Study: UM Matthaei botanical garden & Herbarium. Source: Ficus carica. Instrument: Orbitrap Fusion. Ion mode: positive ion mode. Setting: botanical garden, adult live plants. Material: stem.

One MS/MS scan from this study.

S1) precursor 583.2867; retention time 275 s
tall (above 20% of base peak): m/z 361.1858 [C18H25N4O4+] 262.1183 [C13H16N3O3+] 234.1230 [C12H16N3O2+] 120.0806 [C8H10N+] 72.0813 [C4H10N+]
medium (5-20%): m/z 344.1599 [C18H22N3O4+] 343.1755 337.3466 337.3027 322.1751 [C16H24N3O4+] 302.1494 [C16H20N3O3+] 247.1439 [C14H19N2O2+] 223.1070 [C11H15N2O3+] 219.1485 [C13H19N2O+] 217.0972 [C12H13N2O2+] 175.0861 [C10H11N2O+]
short (below 5%): m/z 337.2663 333.1898 [C16H29O7+] 130.0650 [C9H8N+]
Interpretation: Ion formula probably C29H39N6O7+.
Ranked candidates for C29H38N6O7 [M+H]+: CC(C)C(NC(=O)C(CC(N)=O)NC(=O)C(N)Cc1ccccc1)C(=O)NCC(=O)NC(Cc1ccccc1)C(=O)O (in silico) (0.13) | CC(C)C(NC(=O)C(Cc1ccccc1)NC(=O)CNC(=O)C(Cc1ccccc1)NC(=O)C(N)CC(N)=O)C(=O)O (in silico) (0.03) | something else (0.84)
